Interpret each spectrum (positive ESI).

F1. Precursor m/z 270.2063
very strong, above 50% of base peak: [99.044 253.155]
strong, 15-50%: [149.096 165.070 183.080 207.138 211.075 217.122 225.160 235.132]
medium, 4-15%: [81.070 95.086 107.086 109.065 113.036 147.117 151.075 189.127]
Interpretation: Composition C15H28NO3+; not identified further. Much of the strong signal is not assigned to this ion. RT = 3.0 min

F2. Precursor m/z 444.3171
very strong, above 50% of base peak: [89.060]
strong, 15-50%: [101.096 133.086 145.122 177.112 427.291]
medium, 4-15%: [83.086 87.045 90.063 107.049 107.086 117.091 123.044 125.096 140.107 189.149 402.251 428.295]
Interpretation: Ion C20H46NO9+, likely [M+NH4]+ of C20H42O9; structure open. Likely class: Organooxygen compounds. (p = 0.77). RT = 3.3 min.
Peak assignments: 83.086 C6H11+; 87.045 C4H7O2+; 89.060 C4H9O2+; 101.096 C6H13O+; 107.049 C7H7O+; 107.086 C8H11+; 117.091 C6H13O2+; 123.044 C7H7O2+; 125.096 C8H13O+; 133.086 C6H13O3+; 145.122 C8H17O2+; 177.112 C8H17O4+; 189.149 C10H21O3+; 427.291 C20H43O9+ loss of NH3

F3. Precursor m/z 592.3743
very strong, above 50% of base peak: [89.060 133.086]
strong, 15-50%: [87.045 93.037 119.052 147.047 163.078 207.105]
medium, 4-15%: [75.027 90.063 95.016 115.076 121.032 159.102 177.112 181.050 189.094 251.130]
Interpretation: By mass alone: 159.102 C8H15O3+, 133.086 C6H13O3+, 115.076 C6H11O2+, 89.060 C4H9O2+, 87.045 C4H7O2+. No formula scored well. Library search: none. RT = 3.2 min

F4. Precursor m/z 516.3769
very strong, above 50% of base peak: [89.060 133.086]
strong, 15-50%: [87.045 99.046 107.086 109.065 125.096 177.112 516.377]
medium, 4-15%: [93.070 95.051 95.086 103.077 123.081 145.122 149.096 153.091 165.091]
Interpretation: Ion formula probably C24H54NO10+. (p = 0.79). RT = 3.4 min.
Candidates for C24H50O10 [M+NH4]+, with the chance of each: CCCCCCOCCOCCOCCOCCOCCOCCOCCOCCOCCO, p=0.23; CCC(C)CCOCCOCCOCCOCCOCCOCCOCCOCCOCCO (in silico), p=0.03; none of these, p=0.74
Peak assignments: 87.045 C4H7O2+; 89.060 C4H9O2+; 93.070 C7H9+; 95.086 C7H11+; 107.086 C8H11+; 109.065 C7H9O+; 123.081 C8H11O+; 125.096 C8H13O+; 133.086 C6H13O3+; 145.122 C8H17O2+; 149.096 C10H13O+; 153.091 C9H13O2+; 165.091 C10H13O2+; 177.112 C8H17O4+; 516.377 C24H54NO10+ precursor

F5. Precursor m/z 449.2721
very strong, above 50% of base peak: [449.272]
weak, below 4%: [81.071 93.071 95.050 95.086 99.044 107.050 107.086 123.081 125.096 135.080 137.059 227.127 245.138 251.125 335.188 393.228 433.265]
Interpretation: Ion C20H42NaO9+, likely [M+Na]+ of C20H42O9; structure open. This ion alone may not settle the call. (p = 0.77). RT = 3.3 min.
Peak assignments: 81.071 C6H9+; 95.050 C6H7O+; 95.086 C7H11+; 99.044 C5H7O2+; 107.050 C7H7O+; 107.086 C8H11+; 123.081 C8H11O+; 125.096 C8H13O+; 135.080 C9H11O+; 137.059 C8H9O2+; 227.127 C12H19O4+; 245.138 C12H21O5+; 449.272 C20H42NaO9+ precursor

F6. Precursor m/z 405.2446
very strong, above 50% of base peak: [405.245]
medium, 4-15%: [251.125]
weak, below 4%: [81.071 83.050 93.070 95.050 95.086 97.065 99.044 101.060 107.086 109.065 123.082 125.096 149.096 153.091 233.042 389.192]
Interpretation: Ion formula probably C18H38NaO8+. This ion alone may not settle the call. (p = 0.73). RT = 3.3 min.
Peak assignments: 83.050 C5H7O+; 93.070 C7H9+; 95.050 C6H7O+; 95.086 C7H11+; 97.065 C6H9O+; 99.044 C5H7O2+; 101.060 C5H9O2+; 107.086 C8H11+; 109.065 C7H9O+; 125.096 C8H13O+; 149.096 C10H13O+; 153.091 C9H13O2+; 405.245 C18H38NaO8+ precursor

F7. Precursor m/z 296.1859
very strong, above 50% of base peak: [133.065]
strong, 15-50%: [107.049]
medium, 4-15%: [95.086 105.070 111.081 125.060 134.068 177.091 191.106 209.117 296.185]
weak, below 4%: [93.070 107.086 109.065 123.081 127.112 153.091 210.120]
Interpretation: Ion formula probably C16H26NO4+. (p = 0.77). RT = 3.4 min.
Peak assignments: 95.086 C7H11+; 105.070 C8H9+; 107.049 C7H7O+; 111.081 C7H11O+; 125.060 C7H9O2+; 133.065 C9H9O+; 177.091 C11H13O2+; 191.106 C12H15O2+; 209.117 C12H17O3+ loss of C4H9NO; 296.185 C16H26NO4+ precursor

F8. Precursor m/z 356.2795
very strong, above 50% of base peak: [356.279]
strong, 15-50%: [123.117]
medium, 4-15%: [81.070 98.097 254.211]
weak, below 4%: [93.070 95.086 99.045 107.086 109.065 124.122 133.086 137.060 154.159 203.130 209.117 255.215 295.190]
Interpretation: Ion formula probably C20H38NO4+. This ion alone may not settle the call. (p = 0.85). RT = 3.4 min.
Peak assignments: 81.070 C6H9+; 93.070 C7H9+; 95.086 C7H11+; 98.097 C6H12N+; 107.086 C8H11+; 109.065 C7H9O+; 123.117 C9H15+; 137.060 C8H9O2+; 154.159 C10H20N+; 254.211 C15H28NO2+; 356.279 C20H38NO4+ precursor

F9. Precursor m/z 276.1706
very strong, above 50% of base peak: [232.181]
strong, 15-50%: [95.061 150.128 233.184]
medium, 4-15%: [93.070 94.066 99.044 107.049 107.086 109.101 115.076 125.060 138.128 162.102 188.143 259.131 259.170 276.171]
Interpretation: Composition C15H22N3O2+; not identified further. A better scan would help confirm this. (p = 0.93). RT = 3.0 min.
Candidates for C15H21N3O2 [M+H]+, with the chance of each: CCCCCc1cccn1C(Cc1cnc[nH]1)C(=O)O (in silico), p=0.10; none of these, p=0.90
Peak assignments: 93.070 C7H9+; 94.066 C6H8N+; 95.061 C5H7N2+; 99.044 C5H7O2+; 107.049 C7H7O+; 107.086 C8H11+; 109.101 C8H13+; 115.076 C6H11O2+; 125.060 C7H9O2+; 138.128 C9H16N+; 150.128 C10H16N+; 162.102 C9H12N3+; 188.143 C13H18N+ loss of C2H4N2O2; 232.181 C14H22N3+ loss of CO2; 276.171 C15H22N3O2+ precursor

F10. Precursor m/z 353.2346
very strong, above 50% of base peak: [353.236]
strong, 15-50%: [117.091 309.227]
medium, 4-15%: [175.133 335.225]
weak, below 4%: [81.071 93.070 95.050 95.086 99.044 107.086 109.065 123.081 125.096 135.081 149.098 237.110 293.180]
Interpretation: Losses from the precursor: H2O to 335.225. By mass alone: 135.081 C9H11O+, 125.096 C8H13O+, 123.081 C8H11O+, 117.091 C6H13O2+, 109.065 C7H9O+, 107.086 C8H11+, 99.044 C5H7O2+, 95.086 C7H11+, 95.050 C6H7O+, 93.070 C7H9+, 81.071 C6H9+. No formula scored well. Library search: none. RT = 2.9 min

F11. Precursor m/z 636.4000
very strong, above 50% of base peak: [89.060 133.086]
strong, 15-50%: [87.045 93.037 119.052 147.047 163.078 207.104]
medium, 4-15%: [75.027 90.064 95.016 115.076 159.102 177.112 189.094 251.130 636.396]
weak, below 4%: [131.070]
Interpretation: By mass alone: 159.102 C8H15O3+, 133.086 C6H13O3+, 115.076 C6H11O2+, 89.060 C4H9O2+, 87.045 C4H7O2+. No formula scored well. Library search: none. RT = 3.3 min

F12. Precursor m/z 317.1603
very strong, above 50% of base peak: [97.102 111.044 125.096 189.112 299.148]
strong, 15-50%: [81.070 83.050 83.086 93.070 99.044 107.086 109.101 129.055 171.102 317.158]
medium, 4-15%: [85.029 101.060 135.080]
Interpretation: Ion C15H25O7+, likely [M+H]+ of C15H24O7; structure open. (p = 0.75). RT = 3.1 min.
Peak assignments: 81.070 C6H9+; 83.050 C5H7O+; 83.086 C6H11+; 85.029 C4H5O2+; 93.070 C7H9+; 97.102 C7H13+; 99.044 C5H7O2+; 101.060 C5H9O2+; 107.086 C8H11+; 109.101 C8H13+; 111.044 C6H7O2+; 125.096 C8H13O+; 129.055 C6H9O3+; 135.080 C9H11O+; 171.102 C9H15O3+; 189.112 C9H17O4+; 299.148 C15H23O6+ loss of H2O; 317.158 C15H25O7+ precursor

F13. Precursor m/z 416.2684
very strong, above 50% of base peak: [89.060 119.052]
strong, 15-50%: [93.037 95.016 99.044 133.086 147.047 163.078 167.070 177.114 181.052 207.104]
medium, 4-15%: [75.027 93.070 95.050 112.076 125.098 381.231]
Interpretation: Losses from the precursor: H2O + NH3 to 381.231. By mass alone: 133.086 C6H13O3+, 112.076 C6H10NO+, 99.044 C5H7O2+, 95.050 C6H7O+, 93.070 C7H9+, 89.060 C4H9O2+. No formula scored well. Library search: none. RT = 3.0 min

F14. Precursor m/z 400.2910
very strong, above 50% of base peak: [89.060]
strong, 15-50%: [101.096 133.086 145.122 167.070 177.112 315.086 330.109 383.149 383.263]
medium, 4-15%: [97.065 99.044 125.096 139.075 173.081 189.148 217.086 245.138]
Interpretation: [M+NH4]+ of C18H38O8; a weak lead is CCCCOCCOCCOCCOCCOCCOCCOCCO or something close to it. (p = 0.51). RT = 3.2 min.
Candidates for C18H38O8 [M+NH4]+, with the chance of each: CCCCOCCOCCOCCOCCOCCOCCOCCO, p=0.36; none of these, p=0.64
Peak assignments: 89.060 C4H9O2+; 97.065 C6H9O+; 99.044 C5H7O2+; 101.096 C6H13O+; 125.096 C8H13O+; 133.086 C6H13O3+; 139.075 C8H11O2+; 145.122 C8H17O2+; 167.070 C9H11O3+; 173.081 C8H13O4+; 177.112 C8H17O4+; 189.148 C10H21O3+; 383.263 C18H39O8+ loss of NH3

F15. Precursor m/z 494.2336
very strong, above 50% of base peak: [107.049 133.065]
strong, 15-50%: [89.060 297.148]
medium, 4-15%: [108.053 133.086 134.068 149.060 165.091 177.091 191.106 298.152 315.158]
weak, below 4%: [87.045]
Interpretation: By mass alone: 107.049 C7H7O+, 89.060 C4H9O2+. No formula scored well. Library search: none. RT = 2.9 min

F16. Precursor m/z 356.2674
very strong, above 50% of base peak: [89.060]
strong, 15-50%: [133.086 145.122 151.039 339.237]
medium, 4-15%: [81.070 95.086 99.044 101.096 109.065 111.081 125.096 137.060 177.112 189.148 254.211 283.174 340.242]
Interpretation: By mass alone: 133.086 C6H13O3+, 125.096 C8H13O+, 111.081 C7H11O+, 109.065 C7H9O+, 101.096 C6H13O+, 99.044 C5H7O2+, 95.086 C7H11+, 89.060 C4H9O2+, 81.070 C6H9+. No formula scored well. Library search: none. RT = 3.2 min

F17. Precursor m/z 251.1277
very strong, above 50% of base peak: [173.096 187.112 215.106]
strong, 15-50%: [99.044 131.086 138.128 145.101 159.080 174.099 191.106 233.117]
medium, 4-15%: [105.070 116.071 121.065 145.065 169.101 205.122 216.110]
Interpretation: Ion C14H19O4+, likely [M+H]+ of C14H18O4; structure open. (p = 0.89). RT = 3.4 min.
Peak assignments: 99.044 C5H7O2+; 105.070 C8H9+; 121.065 C8H9O+; 131.086 C10H11+; 145.065 C10H9O+; 145.101 C11H13+; 159.080 C11H11O+ loss of C3H8O3; 169.101 C13H13+ loss of CH6O4; 173.096 C12H13O+ loss of C2H6O3; 187.112 C13H15O+ loss of CH2O2 + H2O; 191.106 C12H15O2+ loss of C2H4O2; 205.122 C13H17O2+ loss of CH2O2; 215.106 C14H15O2+ loss of 2 H2O; 233.117 C14H17O3+ loss of H2O

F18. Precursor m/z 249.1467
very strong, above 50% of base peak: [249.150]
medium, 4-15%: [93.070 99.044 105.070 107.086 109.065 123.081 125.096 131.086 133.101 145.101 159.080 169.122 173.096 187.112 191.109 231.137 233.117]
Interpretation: Ion C15H21O3+, likely [M+H]+ of C15H20O3; structure open. (p = 0.75). RT = 2.7 min.
Peak assignments: 93.070 C7H9+; 99.044 C5H7O2+; 105.070 C8H9+; 107.086 C8H11+; 109.065 C7H9O+; 123.081 C8H11O+; 125.096 C8H13O+; 131.086 C10H11+; 133.101 C10H13+; 145.101 C11H13+; 159.080 C11H11O+ loss of C4H10O2; 169.122 C10H17O2+ loss of C5H4O; 173.096 C12H13O+ loss of C3H8O2; 187.112 C13H15O+ loss of C2H6O2; 233.117 C14H17O3+ loss of CH4; 249.150 C15H21O3+ precursor

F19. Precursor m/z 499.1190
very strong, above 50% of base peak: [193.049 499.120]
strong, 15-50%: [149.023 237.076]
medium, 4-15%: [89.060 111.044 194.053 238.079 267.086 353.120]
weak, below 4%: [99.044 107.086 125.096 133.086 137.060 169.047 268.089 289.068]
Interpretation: Ion formula probably C23H24NaO11+. (p = 0.51). RT = 3.3 min.
Peak assignments: 89.060 C4H9O2+; 111.044 C6H7O2+; 133.086 C6H13O3+; 137.060 C8H9O2+; 149.023 C8H5O3+; 193.049 C10H9O4+; 237.076 C12H13O5+; 267.086 C13H15O6+; 499.120 C23H24NaO11+ precursor

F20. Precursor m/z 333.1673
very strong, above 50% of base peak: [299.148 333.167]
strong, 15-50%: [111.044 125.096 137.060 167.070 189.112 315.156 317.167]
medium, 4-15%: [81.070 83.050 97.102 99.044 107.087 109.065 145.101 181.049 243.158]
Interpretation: Ion formula probably C17H26NaO5+. (p = 0.61). RT = 3.1 min.
Peak assignments: 81.070 C6H9+; 83.050 C5H7O+; 97.102 C7H13+; 99.044 C5H7O2+; 109.065 C7H9O+; 111.044 C6H7O2+; 125.096 C8H13O+; 137.060 C8H9O2+; 145.101 C11H13+; 167.070 C9H11O3+; 181.049 C9H9O4+; 189.112 C9H17O4+; 243.158 C13H23O4+ loss of C4H3NaO; 315.156 C17H24NaO4+ loss of H2O; 333.167 C17H26NaO5+ precursor

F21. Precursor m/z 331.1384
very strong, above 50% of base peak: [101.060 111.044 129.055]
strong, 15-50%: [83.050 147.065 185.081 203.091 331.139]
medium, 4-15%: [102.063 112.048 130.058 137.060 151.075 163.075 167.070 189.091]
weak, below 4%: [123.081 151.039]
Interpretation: Ion formula probably C15H23O8+. (p = 0.59). RT = 2.6 min.
Peak assignments: 83.050 C5H7O+; 101.060 C5H9O2+; 111.044 C6H7O2+; 129.055 C6H9O3+; 137.060 C8H9O2+; 147.065 C6H11O4+; 151.075 C9H11O2+; 163.075 C10H11O2+; 167.070 C9H11O3+; 185.081 C9H13O4+; 189.091 C12H13O2+; 203.091 C9H15O5+; 331.139 C15H23O8+ precursor

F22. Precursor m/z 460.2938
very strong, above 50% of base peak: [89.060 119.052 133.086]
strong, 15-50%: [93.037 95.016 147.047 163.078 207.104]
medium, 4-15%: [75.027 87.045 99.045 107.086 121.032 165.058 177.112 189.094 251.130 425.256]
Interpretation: By mass alone: 133.086 C6H13O3+, 107.086 C8H11+, 99.045 C5H7O2+, 89.060 C4H9O2+, 87.045 C4H7O2+. No formula scored well. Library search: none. RT = 3.1 min

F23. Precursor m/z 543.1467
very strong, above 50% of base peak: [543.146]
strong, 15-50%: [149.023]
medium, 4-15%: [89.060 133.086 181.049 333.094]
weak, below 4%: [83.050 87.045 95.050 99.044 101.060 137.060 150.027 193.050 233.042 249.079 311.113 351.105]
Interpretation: Ion C25H28NaO12+, likely [M+Na]+ of C25H28O12; structure open. (p = 0.77). RT = 3.1 min.
Peak assignments: 83.050 C5H7O+; 87.045 C4H7O2+; 89.060 C4H9O2+; 95.050 C6H7O+; 99.044 C5H7O2+; 101.060 C5H9O2+; 133.086 C6H13O3+; 137.060 C8H9O2+; 149.023 C8H5O3+; 181.049 C9H9O4+; 193.050 C10H9O4+; 233.042 C10H10NaO5+; 311.113 C15H19O7+; 333.094 C15H18NaO7+; 351.105 C15H20NaO8+; 543.146 C25H28NaO12+ precursor

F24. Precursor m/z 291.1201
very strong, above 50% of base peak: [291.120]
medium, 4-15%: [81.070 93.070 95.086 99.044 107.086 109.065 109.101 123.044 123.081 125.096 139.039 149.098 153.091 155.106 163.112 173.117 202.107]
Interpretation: Ion C14H20NaO5+, likely [M+Na]+ of C14H20O5; structure open. (p = 0.76). RT = 2.5 min.
Peak assignments: 81.070 C6H9+; 93.070 C7H9+; 95.086 C7H11+; 99.044 C5H7O2+; 107.086 C8H11+; 109.065 C7H9O+; 109.101 C8H13+; 123.044 C7H7O2+; 123.081 C8H11O+; 125.096 C8H13O+; 139.039 C7H7O3+; 153.091 C9H13O2+; 155.106 C9H15O2+; 163.112 C11H15O+; 173.117 C9H17O3+; 291.120 C14H20NaO5+ precursor

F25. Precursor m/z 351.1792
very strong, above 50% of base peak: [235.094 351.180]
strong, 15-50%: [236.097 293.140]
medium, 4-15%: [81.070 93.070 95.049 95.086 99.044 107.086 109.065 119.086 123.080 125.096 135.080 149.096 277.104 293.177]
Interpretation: By mass alone: 125.096 C8H13O+, 123.080 C8H11O+, 119.086 C9H11+, 109.065 C7H9O+, 107.086 C8H11+, 99.044 C5H7O2+, 95.086 C7H11+, 95.049 C6H7O+, 93.070 C7H9+, 81.070 C6H9+. No formula scored well. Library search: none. RT = 3.1 min

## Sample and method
Sample origin: Homo sapiens
Acquired on: Q Exactive
Preparation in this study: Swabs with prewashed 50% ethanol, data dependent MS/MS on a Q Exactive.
Sample metadata: extract: 50% ethanol swab; material: skin or object surface swab
Dataset: MS Group 4 Person 4.1 through 4.4
